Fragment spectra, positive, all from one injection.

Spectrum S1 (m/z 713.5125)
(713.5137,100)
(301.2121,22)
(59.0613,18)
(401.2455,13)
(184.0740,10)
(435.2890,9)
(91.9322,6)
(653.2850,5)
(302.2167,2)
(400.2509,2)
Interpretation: Small ions: 59.0613 C2H7N2+. Eluted at 314 s.

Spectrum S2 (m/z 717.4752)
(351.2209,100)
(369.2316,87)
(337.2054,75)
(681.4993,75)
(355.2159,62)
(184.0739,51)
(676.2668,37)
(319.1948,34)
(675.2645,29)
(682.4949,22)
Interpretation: Mass differences fit HCl to 681.4993. Eluted at 314 s.

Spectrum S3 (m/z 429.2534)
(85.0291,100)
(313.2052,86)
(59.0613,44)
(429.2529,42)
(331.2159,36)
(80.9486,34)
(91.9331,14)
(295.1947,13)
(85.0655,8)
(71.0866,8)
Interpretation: Small ions: 85.0655 C5H9O+, 85.0291 C4H5O2+, 71.0866 C5H11+, 59.0613 C2H7N2+. Eluted at 314 s.

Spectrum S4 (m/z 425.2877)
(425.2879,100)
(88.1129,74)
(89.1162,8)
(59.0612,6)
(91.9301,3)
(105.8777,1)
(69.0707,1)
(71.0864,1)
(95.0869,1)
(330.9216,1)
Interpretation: Small ions: 88.1129 C5H14N+, 59.0612 C2H7N2+. Eluted at 314 s.

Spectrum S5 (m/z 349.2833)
(313.2743,100)
(349.2832,65) <precursor>
(71.0864,62) <C5H11+>
(57.0709,58) <C4H9+>
(314.2793,49)
(95.0862,42) <C7H11+>
(81.0706,36) <C6H9+>
(91.9326,33)
(83.0862,32) <C6H11+>
(69.0707,29) <C5H9+>
Interpretation: C19H38N2NaO2+; most likely C19H38N2O2 as [M+Na]+. No structure assigned. This ion alone may not settle the call. Eluted at 315 s.

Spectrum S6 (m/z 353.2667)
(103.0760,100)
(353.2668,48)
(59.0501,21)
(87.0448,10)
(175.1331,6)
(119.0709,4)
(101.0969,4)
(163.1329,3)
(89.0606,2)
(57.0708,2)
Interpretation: Small ions: 87.0448 C4H7O2+, 59.0501 C3H7O+. Candidate ion formulas, none certain: C19H38NaO4+ (96% of fragment height). Eluted at 315 s.

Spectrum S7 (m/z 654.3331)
(637.3068,100) <C33H51O8P2+>
(337.0243,33) <C11H15O8P2+>
(638.3102,26)
(147.1171,22) <C11H15+>
(581.2444,21) <C29H43O8P2+>
(393.0868,21) <C15H23O8P2+>
(57.0708,15) <C4H9+>
(525.1814,15) <C25H35O8P2+>
(83.0500,14) <C5H7O+>
(310.2828,5)
Interpretation: [M+NH4]+ of C33H50O8P2; best candidate, uncertain: CC(C)(C)c1ccc(OP2(=O)OCC3(CO2)COP(=O)(Oc2ccc(C(C)(C)C)cc2C(C)(C)C)OC3)c(C(C)(C)C)c1. Eluted at 315 s.
Possible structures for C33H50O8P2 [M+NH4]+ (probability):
0.62 CC(C)(C)c1ccc(OP2(=O)OCC3(CO2)COP(=O)(Oc2ccc(C(C)(C)C)cc2C(C)(C)C)OC3)c(C(C)(C)C)c1
0.38 not listed

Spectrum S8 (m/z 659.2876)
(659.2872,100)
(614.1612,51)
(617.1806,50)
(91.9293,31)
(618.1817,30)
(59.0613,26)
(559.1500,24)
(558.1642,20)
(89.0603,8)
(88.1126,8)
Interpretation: Ion formula probably C33H50NaO8P2+. This ion alone may not settle the call. Some main peaks are unassigned, so the spectrum may be mixed. Eluted at 316 s.

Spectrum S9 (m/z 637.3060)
(637.3066,100) <precursor>
(337.0239,24)
(147.1172,21) <C11H15+>
(393.0871,20) <C15H23O8P2+>
(83.0499,15) <C5H7O+>
(57.0708,14) <C4H9+>
(581.2450,7) <C29H43O8P2+>
(449.1506,6) <C19H31O8P2+>
(260.9930,5) <C5H11O8P2+>
(184.0739,3) <C9H12O4+•>
Interpretation: Ion formula probably C33H51O8P2+. Eluted at 316 s.

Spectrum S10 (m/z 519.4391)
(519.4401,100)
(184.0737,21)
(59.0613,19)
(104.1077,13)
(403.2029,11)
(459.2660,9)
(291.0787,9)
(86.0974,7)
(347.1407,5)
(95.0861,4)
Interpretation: Small ions: 104.1077 C5H14NO+, 95.0861 C7H11+, 86.0974 C5H12N+, 59.0613 C2H7N2+. Possible markers: 104.1077 (choline). Eluted at 317 s.

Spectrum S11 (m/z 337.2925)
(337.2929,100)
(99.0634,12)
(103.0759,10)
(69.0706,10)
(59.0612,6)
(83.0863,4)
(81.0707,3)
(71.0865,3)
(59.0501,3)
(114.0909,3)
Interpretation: Small ions: 83.0863 C6H11+, 81.0707 C6H9+, 71.0865 C5H11+, 69.0706 C5H9+, 59.0612 C2H7N2+, 59.0501 C3H7O+. Eluted at 317 s.

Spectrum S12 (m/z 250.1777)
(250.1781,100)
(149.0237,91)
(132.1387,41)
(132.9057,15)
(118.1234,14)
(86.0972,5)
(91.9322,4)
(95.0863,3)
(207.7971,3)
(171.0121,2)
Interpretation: Ion formula C13H25NNaO2+; adduct and structure open. This ion alone may not settle the call. Eluted at 318 s.

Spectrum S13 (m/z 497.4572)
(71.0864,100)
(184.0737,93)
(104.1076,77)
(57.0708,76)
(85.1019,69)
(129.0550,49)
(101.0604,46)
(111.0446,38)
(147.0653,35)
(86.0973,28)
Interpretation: Small ions: 104.1076 C5H14NO+, 86.0973 C5H12N+, 85.1019 C6H13+, 71.0864 C5H11+, 57.0708 C4H9+. Possible markers: 104.1076 (choline). Eluted at 318 s.

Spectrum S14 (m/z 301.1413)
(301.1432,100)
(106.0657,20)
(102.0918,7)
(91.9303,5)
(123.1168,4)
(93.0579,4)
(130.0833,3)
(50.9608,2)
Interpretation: Ion formula probably C16H22NaO4+. Possibly formed in the source. Eluted at 319 s.

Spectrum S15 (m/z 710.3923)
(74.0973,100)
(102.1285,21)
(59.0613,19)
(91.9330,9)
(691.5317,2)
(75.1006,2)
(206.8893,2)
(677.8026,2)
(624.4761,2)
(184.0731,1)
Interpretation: Small ions: 102.1285 C6H16N+, 74.0973 C4H12N+, 59.0613 C2H7N2+. Eluted at 320 s.

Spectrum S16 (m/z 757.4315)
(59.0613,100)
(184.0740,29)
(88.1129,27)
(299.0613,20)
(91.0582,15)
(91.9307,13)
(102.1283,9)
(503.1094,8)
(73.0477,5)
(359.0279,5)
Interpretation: Small ions: 102.1283 C6H16N+, 88.1129 C5H14N+, 59.0613 C2H7N2+. Eluted at 322 s.

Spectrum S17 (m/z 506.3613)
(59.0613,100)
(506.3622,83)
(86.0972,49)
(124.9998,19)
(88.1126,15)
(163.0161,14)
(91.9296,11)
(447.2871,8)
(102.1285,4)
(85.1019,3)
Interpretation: Ion formula probably C26H53NO6P+. A better scan would help confirm this. Eluted at 322 s.

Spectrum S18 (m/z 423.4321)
(88.1128,100) <C5H14N+>
(84.0816,22) <C5H10N+>
(423.4321,18) <precursor>
(58.0661,11) <C3H8N+>
(123.1173,10) <C9H15+>
(91.9340,2)
(81.0708,2)
(91.9279,1)
(350.3427,1)
Interpretation: Likely N-(2,2,6,6-tetramethylpiperidin-4-yl)octadecanamide, CCCCCCCCCCCCCCCCCC(=O)NC1CC(C)(C)NC(C)(C)C1 or a close isomer (C27H54N2O, [M+H]+). Eluted at 323 s.
Possible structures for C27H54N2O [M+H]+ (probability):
0.74 N-(2,2,6,6-tetramethylpiperidin-4-yl)octadecanamide, CCCCCCCCCCCCCCCCCC(=O)NC1CC(C)(C)NC(C)(C)C1
0.26 not listed

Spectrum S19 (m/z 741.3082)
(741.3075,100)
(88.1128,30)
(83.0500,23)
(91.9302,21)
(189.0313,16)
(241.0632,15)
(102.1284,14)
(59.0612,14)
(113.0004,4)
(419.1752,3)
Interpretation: Small ions: 102.1284 C6H16N+, 88.1128 C5H14N+, 83.0500 C5H7O+, 59.0612 C2H7N2+. Eluted at 323 s.

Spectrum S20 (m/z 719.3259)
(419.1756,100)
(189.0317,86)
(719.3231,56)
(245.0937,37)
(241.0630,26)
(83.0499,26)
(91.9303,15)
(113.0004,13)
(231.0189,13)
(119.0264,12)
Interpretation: Small ions: 83.0499 C5H7O+. Eluted at 324 s.

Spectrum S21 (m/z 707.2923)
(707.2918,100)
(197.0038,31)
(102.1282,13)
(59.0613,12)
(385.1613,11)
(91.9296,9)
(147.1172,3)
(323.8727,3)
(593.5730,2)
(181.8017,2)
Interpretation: Small ions: 147.1172 C11H15+, 102.1282 C6H16N+, 59.0613 C2H7N2+. Eluted at 325 s.

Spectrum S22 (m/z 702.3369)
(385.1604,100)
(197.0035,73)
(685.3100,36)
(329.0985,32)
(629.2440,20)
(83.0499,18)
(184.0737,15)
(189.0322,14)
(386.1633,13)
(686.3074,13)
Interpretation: Mass differences fit NH3 to 685.3100. Small ions: 83.0499 C5H7O+. Eluted at 325 s.

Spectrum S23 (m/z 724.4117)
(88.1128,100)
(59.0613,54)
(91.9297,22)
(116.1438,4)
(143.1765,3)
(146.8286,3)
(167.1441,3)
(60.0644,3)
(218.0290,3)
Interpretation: Small ions: 88.1128 C5H14N+, 59.0613 C2H7N2+. Eluted at 326 s.

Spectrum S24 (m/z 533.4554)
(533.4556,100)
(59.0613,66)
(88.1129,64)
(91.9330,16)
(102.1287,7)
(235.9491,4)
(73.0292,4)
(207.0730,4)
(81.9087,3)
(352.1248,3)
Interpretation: Ion formula C32H62NaO4+; adduct and structure open. This ion alone may not settle the call. Some main peaks are unassigned, so the spectrum may be mixed. Eluted at 326 s.

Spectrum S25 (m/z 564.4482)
(309.2793,100) <C20H37O2+>
(310.2821,16)
(59.0613,16)
(91.9286,9)
(89.0605,8)
(88.1128,6)
(91.9349,4)
(83.0862,4)
(547.4244,3)
(69.0709,3)
Interpretation: Tentatively CCCCCCCCC=CCCCCCCCC(=O)OCCOCCOCCOCCOCCOCCO or a related isomer (C30H58O8, [M+NH4]+). Eluted at 326 s.
Possible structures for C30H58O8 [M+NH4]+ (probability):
0.70 CCCCCCCCC=CCCCCCCCC(=O)OCCOCCOCCOCCOCCOCCO
0.30 not listed

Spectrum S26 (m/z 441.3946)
(59.0613,100)
(129.0550,20) <C6H9O3+>
(101.0604,18) <C5H9O2+>
(71.0863,17) <C5H11+>
(57.0709,17) <C4H9+>
(147.0656,15) <C6H11O4+>
(111.0447,13) <C6H7O2+>
(85.1020,10) <C6H13+>
(91.9338,9)
(91.9278,6)
Interpretation: C27H53O4+; most likely C27H52O4 as [M+H]+. No structure assigned. Class: Fatty Acyls. Eluted at 327 s.
Possible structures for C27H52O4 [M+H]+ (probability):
0.14 CCCCCCCCCCCCCOC(=O)CCCCC(=O)OCCCCCCCC (in silico)
0.86 not listed

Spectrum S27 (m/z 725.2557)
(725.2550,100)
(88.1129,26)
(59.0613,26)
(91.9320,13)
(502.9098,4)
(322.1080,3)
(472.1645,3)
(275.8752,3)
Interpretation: Small ions: 88.1129 C5H14N+, 59.0613 C2H7N2+. Eluted at 329 s.

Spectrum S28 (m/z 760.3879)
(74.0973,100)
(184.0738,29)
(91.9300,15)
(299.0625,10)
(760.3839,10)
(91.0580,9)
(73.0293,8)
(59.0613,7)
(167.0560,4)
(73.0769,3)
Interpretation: Small ions: 74.0973 C4H12N+, 73.0293 C3H5O2+, 59.0613 C2H7N2+. Eluted at 329 s.

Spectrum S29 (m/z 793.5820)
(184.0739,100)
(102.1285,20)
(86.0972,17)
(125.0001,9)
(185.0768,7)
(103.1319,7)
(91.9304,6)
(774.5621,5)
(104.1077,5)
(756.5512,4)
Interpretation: Likely the lipid PC 34:1;O2 (C42H82NO10P, [M+H]+). The selected precursor is its M+1 isotope peak. Eluted at 330 s.

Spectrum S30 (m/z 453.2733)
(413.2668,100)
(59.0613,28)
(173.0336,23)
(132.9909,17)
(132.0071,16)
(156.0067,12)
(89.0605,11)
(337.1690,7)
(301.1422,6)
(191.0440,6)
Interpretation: Small ions: 89.0605 C4H9O2+, 59.0613 C2H7N2+. Eluted at 332 s.

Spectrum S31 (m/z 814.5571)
(631.4919,100)
(814.5587,57) <precursor>
(86.0972,43) <C5H12N+>
(632.4947,29)
(755.4863,25) <C39H73NaO10P+>
(146.9823,19) <C2H5NaO4P+>
(184.0739,12)
(59.0613,9)
(91.9322,9)
(756.4861,6) <C38H72NNaO10P+>
Interpretation: Likely the lipid PC 34:1;O2 (C42H82NO10P, [M+Na]+). Eluted at 333 s.

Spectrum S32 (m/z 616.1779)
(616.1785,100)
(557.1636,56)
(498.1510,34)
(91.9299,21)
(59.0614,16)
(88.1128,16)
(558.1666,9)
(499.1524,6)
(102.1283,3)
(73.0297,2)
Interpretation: Small ions: 102.1283 C6H16N+, 88.1128 C5H14N+, 59.0614 C2H7N2+. Eluted at 335 s.

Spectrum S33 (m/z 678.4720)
(184.0739,100) <C5H15NO4P+>
(678.4740,16) <precursor>
(86.0972,15) <C5H12N+>
(125.0002,8) <C2H6O4P+>
(59.0614,5)
(617.1832,4)
(60.0819,4) <C3H10N+>
(618.1844,4)
(91.9283,3)
(185.0775,2)
Interpretation: C35H69NO9P+; most likely C35H68NO9P as [M+H]+. No structure assigned. Class: Glycerophospholipids. Eluted at 335 s.

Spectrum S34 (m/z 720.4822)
(184.0739,100) <C5H15NO4P+>
(86.0972,22) <C5H12N+>
(720.4825,15) <precursor>
(59.0614,11)
(125.0002,10) <C2H6O4P+>
(616.1759,7)
(91.9303,4)
(60.0817,2)
(419.1776,2)
(557.1650,2)
Interpretation: Ion formula probably C37H71NO10P+. Eluted at 335 s.

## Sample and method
Species: Homo sapiens
Mass spectrometer: Q-Exactive
Study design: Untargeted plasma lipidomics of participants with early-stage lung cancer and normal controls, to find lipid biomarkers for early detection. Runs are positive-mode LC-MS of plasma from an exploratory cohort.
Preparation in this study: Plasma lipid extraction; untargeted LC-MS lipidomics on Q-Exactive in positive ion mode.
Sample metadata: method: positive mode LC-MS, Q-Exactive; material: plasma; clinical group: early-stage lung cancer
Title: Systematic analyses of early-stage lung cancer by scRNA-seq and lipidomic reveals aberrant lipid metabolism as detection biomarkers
